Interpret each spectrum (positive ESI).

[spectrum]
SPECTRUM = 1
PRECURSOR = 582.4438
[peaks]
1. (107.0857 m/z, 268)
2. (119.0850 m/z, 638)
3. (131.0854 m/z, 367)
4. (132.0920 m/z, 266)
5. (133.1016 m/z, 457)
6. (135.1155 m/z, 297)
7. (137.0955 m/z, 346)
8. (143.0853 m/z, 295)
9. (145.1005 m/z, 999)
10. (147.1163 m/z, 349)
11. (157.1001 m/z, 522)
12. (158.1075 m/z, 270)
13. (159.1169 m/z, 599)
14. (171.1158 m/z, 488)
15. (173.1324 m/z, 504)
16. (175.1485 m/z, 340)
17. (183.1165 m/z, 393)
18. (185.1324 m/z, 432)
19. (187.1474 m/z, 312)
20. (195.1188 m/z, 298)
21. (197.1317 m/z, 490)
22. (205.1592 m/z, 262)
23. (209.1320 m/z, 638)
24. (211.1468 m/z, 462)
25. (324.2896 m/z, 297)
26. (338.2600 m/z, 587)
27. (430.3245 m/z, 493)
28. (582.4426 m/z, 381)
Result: Small ions: 173.1324 C13H17+, 159.1169 C12H15+, 147.1163 C11H15+, 145.1005 C11H13+, 143.0853 C11H11+, 133.1016 C10H13+, 131.0854 C10H11+, 119.0850 C9H11+, 107.0857 C8H11+. Observed at 630 s.

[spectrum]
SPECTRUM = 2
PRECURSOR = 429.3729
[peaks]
1. (135.0791 m/z, 30)
2. (137.0949 m/z, 59)
3. (139.0760 m/z, 30)
4. (149.0969 m/z, 162) = C10H13O+
5. (151.0755 m/z, 25)
6. (163.1117 m/z, 147) = C11H15O+
7. (164.1158 m/z, 32)
8. (165.0906 m/z, 999) = C10H13O2+
9. (166.0934 m/z, 117)
10. (175.1112 m/z, 66) = C12H15O+
11. (177.0905 m/z, 172) = C11H13O2+
12. (177.1273 m/z, 32)
13. (179.1063 m/z, 25)
14. (187.1114 m/z, 40)
15. (189.1279 m/z, 35)
16. (191.1060 m/z, 161) = C12H15O2+
17. (192.1091 m/z, 25)
18. (205.1222 m/z, 178) = C13H17O2+
19. (206.1259 m/z, 27)
20. (215.1415 m/z, 26)
21. (219.1383 m/z, 111) = C14H19O2+
22. (233.1522 m/z, 72)
23. (247.1684 m/z, 33)
24. (261.1826 m/z, 38)
25. (275.2001 m/z, 41) = C18H27O2+ loss of C11H22
26. (303.2316 m/z, 30)
27. (367.3588 m/z, 28)
28. (429.3736 m/z, 184) = C29H49O2+ precursor
Result: C29H49O2+; most likely C29H48O2 as [M+H]+. No structure assigned. Class: Prenol lipids. (p = 0.73). Observed at 631 s.
Chance of each structure for C29H48O2 [M+H]+: C=C(C)CCCC(C)CCCC(C)CCCC1(C)CCc2c(C)c(O)c(C)c(C)c2O1 30%; C=C(C)C(CCC(C)CCCC(C)C)CCC1(C)CCc2c(C)c(O)c(C)c(C)c2O1 3%; none of these 67%

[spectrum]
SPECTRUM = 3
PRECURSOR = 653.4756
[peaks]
1. (95.0874 m/z, 9)
2. (105.0692 m/z, 10) = C8H9+
3. (317.2091 m/z, 169) = C18H30NaO3+
4. (318.2116 m/z, 35)
5. (319.2138 m/z, 9)
6. (337.2732 m/z, 51) = C21H37O3+
7. (338.2759 m/z, 13)
8. (355.3066 m/z, 9)
9. (358.3115 m/z, 95)
10. (359.2635 m/z, 11)
11. (359.3187 m/z, 17)
12. (373.2375 m/z, 75) = C23H33O4+
13. (374.2372 m/z, 19)
14. (375.2398 m/z, 11)
15. (375.3359 m/z, 20)
16. (384.3294 m/z, 70)
17. (385.3321 m/z, 12)
18. (401.3586 m/z, 21)
19. (639.5827 m/z, 14)
20. (653.4756 m/z, 999) = C39H66NaO6+ precursor
Result: Tentative composition C39H66NaO6+. Observed at 633 s.

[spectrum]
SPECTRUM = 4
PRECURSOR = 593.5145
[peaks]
1. (81.0699 m/z, 28)
2. (95.0857 m/z, 78) = C7H11+
3. (109.1010 m/z, 89) = C8H13+
4. (119.0854 m/z, 27)
5. (121.0988 m/z, 26)
6. (123.1168 m/z, 39)
7. (133.0991 m/z, 25)
8. (135.1138 m/z, 42)
9. (137.1316 m/z, 31)
10. (149.1331 m/z, 34)
11. (161.1308 m/z, 42)
12. (175.1483 m/z, 35)
13. (239.2368 m/z, 54) = C16H31O+
14. (245.2264 m/z, 62) = C18H29+
15. (257.2471 m/z, 62) = C16H33O2+
16. (261.2232 m/z, 35)
17. (263.2385 m/z, 111)
18. (310.3089 m/z, 41)
19. (313.2733 m/z, 999) = C19H37O3+
20. (314.2777 m/z, 226)
21. (335.2584 m/z, 39)
22. (337.2745 m/z, 668) = C21H37O3+
23. (338.2761 m/z, 133)
24. (339.2804 m/z, 22)
25. (533.2543 m/z, 31)
26. (575.5000 m/z, 215)
27. (576.5118 m/z, 53)
28. (591.2567 m/z, 37)
Result: Tentative composition C37H69O5+. Observed at 635 s.

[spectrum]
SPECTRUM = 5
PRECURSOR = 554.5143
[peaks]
1. (95.0850 m/z, 72) = C7H11+
2. (109.1009 m/z, 62) = C8H13+
3. (119.0828 m/z, 82)
4. (121.1013 m/z, 89) = C9H13+
5. (133.1006 m/z, 119) = C10H13+
6. (135.1178 m/z, 108)
7. (145.1021 m/z, 87)
8. (147.1166 m/z, 99) = C11H15+
9. (157.0995 m/z, 79)
10. (159.1190 m/z, 70)
11. (171.1151 m/z, 73)
12. (205.1577 m/z, 244) = C14H21O+
13. (206.1621 m/z, 69)
14. (250.2524 m/z, 119) = C17H32N+
15. (256.2634 m/z, 180) = C16H34NO+
16. (262.2528 m/z, 999) = C18H32N+
17. (263.2575 m/z, 127)
18. (280.2622 m/z, 318) = C18H34NO+
19. (281.2667 m/z, 79)
20. (298.2756 m/z, 414)
21. (316.2846 m/z, 161) = C18H38NO3+
22. (459.3610 m/z, 131)
23. (460.3708 m/z, 70)
24. (518.4973 m/z, 67)
25. (536.5043 m/z, 450) = C34H66NO3+ loss of H2O
26. (537.5049 m/z, 145)
27. (551.6307 m/z, 811)
28. (552.6331 m/z, 183)
Result: A weak lead: Cer 34:1;O3, C34H67NO4, [M+H]+. (p = 0.58). Observed at 640 s.

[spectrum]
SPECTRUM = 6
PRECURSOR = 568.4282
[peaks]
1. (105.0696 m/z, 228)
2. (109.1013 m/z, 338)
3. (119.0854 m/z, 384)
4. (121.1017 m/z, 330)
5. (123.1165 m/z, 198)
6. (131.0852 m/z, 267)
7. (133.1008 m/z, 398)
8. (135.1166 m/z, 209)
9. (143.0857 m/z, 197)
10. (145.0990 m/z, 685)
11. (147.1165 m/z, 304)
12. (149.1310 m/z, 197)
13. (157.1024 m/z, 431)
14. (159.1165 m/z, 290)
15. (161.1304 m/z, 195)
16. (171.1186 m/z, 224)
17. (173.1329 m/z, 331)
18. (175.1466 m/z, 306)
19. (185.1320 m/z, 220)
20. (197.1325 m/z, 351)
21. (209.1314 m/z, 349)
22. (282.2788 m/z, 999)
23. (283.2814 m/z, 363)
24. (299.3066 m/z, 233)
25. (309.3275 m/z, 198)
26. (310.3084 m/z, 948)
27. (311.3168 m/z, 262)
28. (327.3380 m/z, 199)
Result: Small ions: 173.1329 C13H17+, 159.1165 C12H15+, 147.1165 C11H15+, 143.0857 C11H11+, 135.1166 C10H15+, 133.1008 C10H13+, 131.0852 C10H11+, 123.1165 C9H15+, 119.0854 C9H11+, 109.1013 C8H13+, 105.0696 C8H9+. Observed at 643 s.

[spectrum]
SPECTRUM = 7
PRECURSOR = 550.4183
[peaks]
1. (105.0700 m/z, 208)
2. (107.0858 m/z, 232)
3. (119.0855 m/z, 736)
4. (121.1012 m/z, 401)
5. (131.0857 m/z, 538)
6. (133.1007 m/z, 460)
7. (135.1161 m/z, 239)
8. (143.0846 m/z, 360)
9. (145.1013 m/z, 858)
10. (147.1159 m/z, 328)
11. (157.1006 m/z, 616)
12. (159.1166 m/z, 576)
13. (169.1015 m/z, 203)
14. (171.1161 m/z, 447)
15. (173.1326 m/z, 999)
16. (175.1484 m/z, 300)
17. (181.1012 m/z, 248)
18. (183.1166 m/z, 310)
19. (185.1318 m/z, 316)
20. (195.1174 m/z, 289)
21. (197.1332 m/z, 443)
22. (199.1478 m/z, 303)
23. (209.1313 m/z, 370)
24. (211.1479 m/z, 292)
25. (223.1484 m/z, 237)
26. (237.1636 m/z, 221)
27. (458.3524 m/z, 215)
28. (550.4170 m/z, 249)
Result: Small ions: 173.1326 C13H17+, 171.1161 C13H15+, 169.1015 C13H13+, 159.1166 C12H15+, 157.1006 C12H13+, 145.1013 C11H13+, 133.1007 C10H13+, 131.0857 C10H11+, 121.1012 C9H13+, 119.0855 C9H11+, 107.0858 C8H11+, 105.0700 C8H9+. Observed at 645 s.

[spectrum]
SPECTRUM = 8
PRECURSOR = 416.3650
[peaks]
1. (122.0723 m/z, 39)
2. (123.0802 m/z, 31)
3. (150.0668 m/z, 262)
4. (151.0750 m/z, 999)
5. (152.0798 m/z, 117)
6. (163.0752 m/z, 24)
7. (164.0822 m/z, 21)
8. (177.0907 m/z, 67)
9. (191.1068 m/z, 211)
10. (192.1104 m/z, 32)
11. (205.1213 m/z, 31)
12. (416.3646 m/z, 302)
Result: Candidate ion formulas, none certain: C24H51NO2P+ (score 0.10, explains 56%). Observed at 649 s.

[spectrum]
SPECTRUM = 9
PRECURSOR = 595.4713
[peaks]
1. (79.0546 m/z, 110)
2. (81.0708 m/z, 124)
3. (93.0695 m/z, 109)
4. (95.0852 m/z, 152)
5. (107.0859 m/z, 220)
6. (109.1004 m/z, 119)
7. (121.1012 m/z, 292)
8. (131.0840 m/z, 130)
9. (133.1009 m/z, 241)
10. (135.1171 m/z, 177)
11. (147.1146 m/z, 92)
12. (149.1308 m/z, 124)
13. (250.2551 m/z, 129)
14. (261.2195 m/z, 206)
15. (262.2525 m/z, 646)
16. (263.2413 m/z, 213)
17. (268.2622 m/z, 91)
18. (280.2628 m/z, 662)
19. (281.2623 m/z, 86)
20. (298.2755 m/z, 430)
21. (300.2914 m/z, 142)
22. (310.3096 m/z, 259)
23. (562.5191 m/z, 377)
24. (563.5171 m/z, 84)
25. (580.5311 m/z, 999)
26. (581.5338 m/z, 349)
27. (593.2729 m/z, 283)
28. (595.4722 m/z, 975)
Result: Tentative composition C39H63O4+. This ion alone may not settle the call. Much of the strong signal is not assigned to this ion. Observed at 652 s.

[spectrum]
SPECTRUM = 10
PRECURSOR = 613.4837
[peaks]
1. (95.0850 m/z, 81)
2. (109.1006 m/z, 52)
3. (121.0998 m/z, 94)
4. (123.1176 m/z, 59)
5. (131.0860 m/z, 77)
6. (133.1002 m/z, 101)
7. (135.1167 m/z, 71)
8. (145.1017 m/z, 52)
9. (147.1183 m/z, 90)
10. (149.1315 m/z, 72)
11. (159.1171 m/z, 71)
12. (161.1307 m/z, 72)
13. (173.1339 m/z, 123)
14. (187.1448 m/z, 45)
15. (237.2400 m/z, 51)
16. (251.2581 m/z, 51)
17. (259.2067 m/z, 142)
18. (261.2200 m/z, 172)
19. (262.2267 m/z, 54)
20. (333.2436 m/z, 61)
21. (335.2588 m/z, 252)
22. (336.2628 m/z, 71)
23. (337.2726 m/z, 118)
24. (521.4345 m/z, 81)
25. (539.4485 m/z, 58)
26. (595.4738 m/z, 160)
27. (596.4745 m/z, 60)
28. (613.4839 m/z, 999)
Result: C39H65O5+; most likely C39H64O5 as [M+H]+. No structure assigned. Observed at 653 s.

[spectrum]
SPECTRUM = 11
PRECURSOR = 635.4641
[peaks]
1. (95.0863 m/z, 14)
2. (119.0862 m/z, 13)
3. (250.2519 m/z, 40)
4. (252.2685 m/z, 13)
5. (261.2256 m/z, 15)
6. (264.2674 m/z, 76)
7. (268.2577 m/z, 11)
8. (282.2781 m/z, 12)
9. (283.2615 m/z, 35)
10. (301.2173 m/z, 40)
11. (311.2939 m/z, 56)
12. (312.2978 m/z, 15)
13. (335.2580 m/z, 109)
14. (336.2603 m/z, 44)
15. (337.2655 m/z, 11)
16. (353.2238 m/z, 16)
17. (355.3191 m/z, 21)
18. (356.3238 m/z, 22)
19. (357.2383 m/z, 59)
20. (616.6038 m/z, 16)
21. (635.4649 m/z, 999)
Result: Tentative composition C39H64NaO5+. This scan alone may not settle the call. Observed at 653 s.

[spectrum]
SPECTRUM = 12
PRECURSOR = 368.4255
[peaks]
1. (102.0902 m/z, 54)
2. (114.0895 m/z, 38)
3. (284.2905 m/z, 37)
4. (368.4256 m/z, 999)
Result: Tentative composition C25H54N+. Observed at 655 s.

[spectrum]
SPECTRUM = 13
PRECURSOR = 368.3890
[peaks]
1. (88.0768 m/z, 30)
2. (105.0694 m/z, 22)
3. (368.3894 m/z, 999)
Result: Tentative composition C24H50NO+. This scan alone may not settle the call. Observed at 656 s.

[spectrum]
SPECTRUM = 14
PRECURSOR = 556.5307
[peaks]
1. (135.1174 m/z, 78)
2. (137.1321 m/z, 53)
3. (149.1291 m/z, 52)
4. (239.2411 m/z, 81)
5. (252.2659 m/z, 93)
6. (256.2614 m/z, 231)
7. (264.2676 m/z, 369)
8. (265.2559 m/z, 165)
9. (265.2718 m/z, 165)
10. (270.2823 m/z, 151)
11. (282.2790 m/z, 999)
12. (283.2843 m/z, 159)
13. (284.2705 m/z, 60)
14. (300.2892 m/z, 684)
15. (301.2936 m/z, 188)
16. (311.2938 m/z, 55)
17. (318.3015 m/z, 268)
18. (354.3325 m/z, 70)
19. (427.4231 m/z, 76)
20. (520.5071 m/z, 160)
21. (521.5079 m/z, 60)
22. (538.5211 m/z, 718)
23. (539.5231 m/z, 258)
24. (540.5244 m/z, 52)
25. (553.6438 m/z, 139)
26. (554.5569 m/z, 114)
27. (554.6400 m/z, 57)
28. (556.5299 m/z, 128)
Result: Probably Cer 34:0;O3, C34H69NO4, as [M+H]+. Observed at 658 s.

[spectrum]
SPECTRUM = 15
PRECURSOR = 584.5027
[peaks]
1. (95.0850 m/z, 25)
2. (107.0857 m/z, 22)
3. (109.0992 m/z, 24)
4. (119.0861 m/z, 25)
5. (121.0990 m/z, 27)
6. (131.0841 m/z, 28)
7. (135.1159 m/z, 29)
8. (137.1319 m/z, 26)
9. (143.0846 m/z, 27)
10. (145.1013 m/z, 44) = C11H13+
11. (147.1143 m/z, 21)
12. (157.1010 m/z, 21)
13. (159.1177 m/z, 31)
14. (171.1188 m/z, 29)
15. (175.1476 m/z, 30)
16. (304.2631 m/z, 267) = C20H34NO+
17. (305.2677 m/z, 60)
18. (306.2789 m/z, 999) = C20H36NO+
19. (307.2820 m/z, 215)
20. (308.2838 m/z, 26)
21. (322.2752 m/z, 33)
22. (324.2884 m/z, 187) = C20H38NO2+
23. (325.2915 m/z, 33)
Result: C38H66NO3+; most likely C38H65NO3 as [M+H]+. No structure assigned. Class: Fatty Acyls. (p = 0.81). Observed at 659 s.
Chance of each structure for C38H65NO3 [M+H]+: CCC=CCC=CCC=CCCCCCCCC(=O)NCCOC(=O)CCCCCCCC=CCC=CCCCCC (in silico) 11%; none of these 89%

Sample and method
Source given for the study: food metagenome
Mass spectrometer: maXis
Method: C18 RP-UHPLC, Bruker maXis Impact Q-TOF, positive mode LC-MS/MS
Extract: ethanol
Material: food and beverage
Data set: Global Foodomics dataset 3500
MassIVE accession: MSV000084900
